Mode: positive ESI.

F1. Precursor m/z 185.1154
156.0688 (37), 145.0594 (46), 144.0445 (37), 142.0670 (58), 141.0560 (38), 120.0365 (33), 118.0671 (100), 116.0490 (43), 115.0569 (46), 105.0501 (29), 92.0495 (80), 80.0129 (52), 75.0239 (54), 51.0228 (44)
Small ions: 51.0228 C4H3+. tR 20.8 min.

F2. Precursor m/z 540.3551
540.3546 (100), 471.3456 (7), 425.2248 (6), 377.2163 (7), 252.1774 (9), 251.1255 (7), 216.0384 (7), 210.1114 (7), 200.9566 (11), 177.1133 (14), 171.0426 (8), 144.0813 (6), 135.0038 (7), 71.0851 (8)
Small ions: 144.0813 C10H10N+, 71.0851 C5H11+. tR 21.1 min.

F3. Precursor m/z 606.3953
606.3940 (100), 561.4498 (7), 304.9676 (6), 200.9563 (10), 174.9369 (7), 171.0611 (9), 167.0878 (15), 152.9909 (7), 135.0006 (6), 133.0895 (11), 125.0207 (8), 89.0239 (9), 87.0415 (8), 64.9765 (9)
Small ions: 89.0239 C3H5O3+. tR 21.1 min.

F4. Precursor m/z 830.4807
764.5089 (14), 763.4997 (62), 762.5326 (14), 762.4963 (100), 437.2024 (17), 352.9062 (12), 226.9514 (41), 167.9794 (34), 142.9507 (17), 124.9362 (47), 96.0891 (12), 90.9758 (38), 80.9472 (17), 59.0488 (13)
Small ions: 59.0488 C3H7O+. tR 21.2 min.

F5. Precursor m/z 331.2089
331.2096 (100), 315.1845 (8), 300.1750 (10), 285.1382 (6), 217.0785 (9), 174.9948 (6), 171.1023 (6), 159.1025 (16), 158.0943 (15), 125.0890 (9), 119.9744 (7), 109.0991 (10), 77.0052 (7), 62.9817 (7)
Unassigned. tR 22.8 min.

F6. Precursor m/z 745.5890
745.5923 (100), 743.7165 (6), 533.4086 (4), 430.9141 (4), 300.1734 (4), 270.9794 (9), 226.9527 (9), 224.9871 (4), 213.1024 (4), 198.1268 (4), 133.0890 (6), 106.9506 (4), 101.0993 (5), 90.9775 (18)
No confident match or formula. tR 23.2 min.

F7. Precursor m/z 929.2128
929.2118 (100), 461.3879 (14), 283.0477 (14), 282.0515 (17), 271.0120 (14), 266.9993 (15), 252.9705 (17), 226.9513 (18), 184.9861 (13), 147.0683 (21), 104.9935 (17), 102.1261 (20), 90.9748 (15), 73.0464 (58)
No annotation. tR 24.1 min.

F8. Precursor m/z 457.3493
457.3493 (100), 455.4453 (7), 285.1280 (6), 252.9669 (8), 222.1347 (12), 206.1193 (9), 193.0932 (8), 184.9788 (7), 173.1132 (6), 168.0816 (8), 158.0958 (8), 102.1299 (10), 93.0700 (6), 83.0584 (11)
Small ions: 168.0816 C12H10N+, 93.0700 C7H9+. tR 25.6 min.

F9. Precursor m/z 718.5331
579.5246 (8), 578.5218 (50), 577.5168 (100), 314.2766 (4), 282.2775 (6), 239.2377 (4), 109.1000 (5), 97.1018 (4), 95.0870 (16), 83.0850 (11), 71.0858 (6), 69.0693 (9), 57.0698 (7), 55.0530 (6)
Small ions: 71.0858 C5H11+, 57.0698 C4H9+. tR 27.5 min.

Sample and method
Species: Pseudomonas aeruginosa
Mass spectrometer: timsTOF Pro
Study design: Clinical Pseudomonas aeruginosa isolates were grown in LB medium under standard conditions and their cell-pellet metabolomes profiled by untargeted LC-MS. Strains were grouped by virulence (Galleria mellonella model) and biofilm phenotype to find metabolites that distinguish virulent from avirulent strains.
Sample: extract: methanol; method: reversed-phase C18 LC-MS, ESI positive, timsTOF Pro; medium: LB medium; material: bacterial cell pellet; time: grown to OD600 about 2; strain: isolate CH2706
Project: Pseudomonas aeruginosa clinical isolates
Keywords: Pseudomonas aeruginosa
